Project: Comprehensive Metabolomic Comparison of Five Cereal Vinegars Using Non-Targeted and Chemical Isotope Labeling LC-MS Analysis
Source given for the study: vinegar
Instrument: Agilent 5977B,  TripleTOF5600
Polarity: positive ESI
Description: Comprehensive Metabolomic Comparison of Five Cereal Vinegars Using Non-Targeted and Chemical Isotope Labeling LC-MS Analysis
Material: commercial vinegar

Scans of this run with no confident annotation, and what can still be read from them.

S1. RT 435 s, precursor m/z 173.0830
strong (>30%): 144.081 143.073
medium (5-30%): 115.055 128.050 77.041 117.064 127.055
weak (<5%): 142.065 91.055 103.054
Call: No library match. Formula: undetermined. Mass differences fit CH2O to 143.073. Fragments with one fitting formula: 144.081 C10H10N+, 128.050 C9H6N+, 127.055 C10H7+, 115.055 C9H7+.

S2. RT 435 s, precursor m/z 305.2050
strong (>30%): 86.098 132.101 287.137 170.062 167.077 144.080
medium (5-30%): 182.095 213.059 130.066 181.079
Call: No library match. Formula: undetermined. Fragments with one fitting formula: 130.066 C9H8N+, 86.098 C5H12N+. Often a marker: 130.066 (indole methylene), 86.098 (leucine or isoleucine immonium); isomers are possible.

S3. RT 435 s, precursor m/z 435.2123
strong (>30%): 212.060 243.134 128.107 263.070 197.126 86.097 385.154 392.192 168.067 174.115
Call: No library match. Formula: undetermined. Fragments with one fitting formula: 86.097 C5H12N+. Often a marker: 86.097 (leucine or isoleucine immonium); isomers are possible.

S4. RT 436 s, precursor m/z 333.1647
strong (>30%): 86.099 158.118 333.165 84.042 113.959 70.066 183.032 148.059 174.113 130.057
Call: Tentative composition C14H25N2O7+.

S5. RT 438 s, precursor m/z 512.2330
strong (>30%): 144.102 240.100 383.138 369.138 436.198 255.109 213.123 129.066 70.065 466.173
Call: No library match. Formula: undetermined. Fragments with one fitting formula: 70.065 C4H8N+. Often a marker: 70.065 (proline immonium); isomers are possible.

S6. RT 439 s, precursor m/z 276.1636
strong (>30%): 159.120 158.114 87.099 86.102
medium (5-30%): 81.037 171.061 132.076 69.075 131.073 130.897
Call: Tentative composition C12H23N2O5+. What was isolated is the M+1 isotope of that ion.

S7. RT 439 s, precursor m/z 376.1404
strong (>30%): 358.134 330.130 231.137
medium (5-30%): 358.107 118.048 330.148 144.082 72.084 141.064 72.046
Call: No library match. Formula: undetermined. Fragments with one fitting formula: 144.082 C10H10N+.

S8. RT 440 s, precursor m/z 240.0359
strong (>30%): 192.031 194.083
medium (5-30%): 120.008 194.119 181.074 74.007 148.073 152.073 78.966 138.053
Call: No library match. Formula: undetermined.

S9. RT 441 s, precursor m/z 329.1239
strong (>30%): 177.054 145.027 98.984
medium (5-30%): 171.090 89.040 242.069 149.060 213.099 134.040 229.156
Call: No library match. Formula: undetermined. Mass differences fit C6H12O6 to 149.060. Fragments with one fitting formula: 89.040 C7H5+.

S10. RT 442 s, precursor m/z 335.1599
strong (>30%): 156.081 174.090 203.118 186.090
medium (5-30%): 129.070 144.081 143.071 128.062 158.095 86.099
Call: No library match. Ranked ion formulas (unconfirmed): C17H23N2O5+, score 0.77. The first would be C17H22N2O5 as [M+H]+. Assuming C17H23N2O5+: peaks explained: 203.118 C12H15N2O+, 156.081 C11H10N+, 144.081 C10H10N+, 143.071 C7H11O3+, 129.070 C10H9+. Mass differences fit C5H8O4 to 203.118.

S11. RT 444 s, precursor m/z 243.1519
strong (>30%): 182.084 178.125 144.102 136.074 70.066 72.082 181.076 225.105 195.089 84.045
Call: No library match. Formula: undetermined. Fragments with one fitting formula: 84.045 C4H6NO+, 72.082 C4H10N+, 70.066 C4H8N+. Often a marker: 84.045 (glutamate or glutamine fragment), 70.066 (proline immonium); isomers are possible.

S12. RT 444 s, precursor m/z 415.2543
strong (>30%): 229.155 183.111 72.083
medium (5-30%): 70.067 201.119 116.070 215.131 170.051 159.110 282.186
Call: The ion is C19H35N4O6+. A better scan would help confirm this.

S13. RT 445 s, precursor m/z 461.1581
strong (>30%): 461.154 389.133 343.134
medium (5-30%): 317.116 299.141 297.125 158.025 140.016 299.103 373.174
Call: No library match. Ranked ion formulas (unconfirmed): C19H29N2O9S+, score 0.32.

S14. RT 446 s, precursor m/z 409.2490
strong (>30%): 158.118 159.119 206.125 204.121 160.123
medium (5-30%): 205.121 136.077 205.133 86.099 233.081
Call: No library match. Formula: undetermined. Fragments with one fitting formula: 136.077 C8H10NO+. Often a marker: 136.077 (tyrosine immonium); isomers are possible.

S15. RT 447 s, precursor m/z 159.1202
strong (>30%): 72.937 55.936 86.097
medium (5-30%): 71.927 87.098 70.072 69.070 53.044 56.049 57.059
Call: Tentative composition C8H16NO2+. What was isolated is the M+1 isotope of that ion.

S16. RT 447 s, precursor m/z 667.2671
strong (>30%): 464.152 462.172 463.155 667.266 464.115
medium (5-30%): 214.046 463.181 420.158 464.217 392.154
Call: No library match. Ranked ion formulas (unconfirmed): C26H43N4O16+, score 0.10.

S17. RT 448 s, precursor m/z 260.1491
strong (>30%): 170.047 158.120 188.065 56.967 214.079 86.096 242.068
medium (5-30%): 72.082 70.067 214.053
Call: Tentative composition C12H22NO5+. Much of the strong signal is not assigned to this ion.

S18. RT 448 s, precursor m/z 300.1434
strong (>30%): 74.025 [C2H4NO2+] 139.038 [C7H7O3+]
medium (5-30%): 111.049 284.057 242.068 [C10H12NO6+ (loss of C4H10)] 171.072 268.011 253.177 130.082 210.019
Call: Tentative composition C14H22NO6+. Estimated probability 0.54.

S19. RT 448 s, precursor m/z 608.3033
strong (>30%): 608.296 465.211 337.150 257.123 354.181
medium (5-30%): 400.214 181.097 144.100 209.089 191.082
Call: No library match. Formula: undetermined.

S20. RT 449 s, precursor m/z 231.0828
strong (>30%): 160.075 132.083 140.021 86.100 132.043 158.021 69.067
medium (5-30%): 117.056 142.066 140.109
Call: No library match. Formula: undetermined. Mass differences fit C3H9NO2 to 140.021.

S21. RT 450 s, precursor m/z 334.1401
strong (>30%): 120.081 [C8H10N+] 170.048 [C10H6N2O+•] 242.071 [C13H10N2O3+•]
medium (5-30%): 231.116 214.072 [C9H12NO5+] 156.103 [C8H14NO2+] 186.096 84.045 [C4H6NO+] 116.070 [C5H10NO2+] 103.052
Call: C16H20N3O5+; most likely C16H21N3O6 as [M+H-H2O]+. No structure assigned. A better scan would help confirm this. Estimated probability 0.87.
Structure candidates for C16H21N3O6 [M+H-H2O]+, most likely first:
  Glu-Phe-Gly, NC(CCC(=O)O)C(=O)NC(Cc1ccccc1)C(=O)NCC(=O)O: 45%
  something else: 55%

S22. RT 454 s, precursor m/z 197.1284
strong (>30%): 137.110 179.118 [C10H15N2O+ (loss of H2O)] 197.130 [C10H17N2O2+ (precursor)] 121.077 [C7H9N2+ (loss of C3H8O2)] 122.084 [C7H10N2+•]
medium (5-30%): 133.076 [C8H9N2+ (loss of C2H8O2)] 135.092 [C8H11N2+ (loss of C2H6O2)] 134.088 149.108 [C9H13N2+ (loss of CH4O2)] 70.067
Call: C10H17N2O2+; most likely C10H16N2O2 as [M+H]+. No structure assigned. Estimated probability 0.88.

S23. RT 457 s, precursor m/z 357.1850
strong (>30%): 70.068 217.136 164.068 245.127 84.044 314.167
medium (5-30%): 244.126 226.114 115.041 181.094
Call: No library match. Formula: undetermined. Fragments with one fitting formula: 84.044 C4H6NO+. Often a marker: 84.044 (glutamate or glutamine fragment); isomers are possible.

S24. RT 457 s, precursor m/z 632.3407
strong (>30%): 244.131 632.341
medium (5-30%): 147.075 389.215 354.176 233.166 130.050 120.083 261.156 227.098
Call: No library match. Formula: undetermined. Fragments with one fitting formula: 130.050 C5H8NO3+.

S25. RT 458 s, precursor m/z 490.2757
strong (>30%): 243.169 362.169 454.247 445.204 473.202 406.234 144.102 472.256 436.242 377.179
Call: Tentative composition C25H37N4O6+. What was isolated is the M+1 isotope of that ion.

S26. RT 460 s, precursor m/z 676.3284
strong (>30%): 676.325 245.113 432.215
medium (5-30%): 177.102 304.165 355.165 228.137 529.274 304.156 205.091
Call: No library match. Formula: undetermined.

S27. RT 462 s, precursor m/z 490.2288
strong (>30%): 490.227 [C21H33N5NaO7+ (precursor)]
medium (5-30%): 445.208 [C20H30N4NaO6+ (loss of CH3NO)] 362.170 473.194 454.252 344.158
weak (<5%): 265.118 377.188 406.234 266.107 [C5H17N5NaO6+]
Call: C21H33N5NaO7+; most likely C21H33N5O7 as [M+Na]+. No structure assigned. Class: Polypeptides. Another ion of the same compound would help confirm this. Estimated probability 0.87.

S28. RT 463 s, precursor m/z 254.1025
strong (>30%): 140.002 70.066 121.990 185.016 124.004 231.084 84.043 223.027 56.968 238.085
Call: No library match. Formula: undetermined. Fragments with one fitting formula: 70.066 C4H8N+. Often a marker: 70.066 (proline immonium); isomers are possible.

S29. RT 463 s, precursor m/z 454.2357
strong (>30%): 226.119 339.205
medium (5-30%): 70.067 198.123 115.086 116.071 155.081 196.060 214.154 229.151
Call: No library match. Formula: undetermined. Fragments with one fitting formula: 116.071 C5H10NO2+, 115.086 C5H11N2O+.

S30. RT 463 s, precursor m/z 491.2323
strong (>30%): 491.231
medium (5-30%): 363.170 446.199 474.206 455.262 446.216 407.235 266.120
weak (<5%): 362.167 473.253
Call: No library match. Formula: undetermined. Mass differences fit NH3 to 474.206.
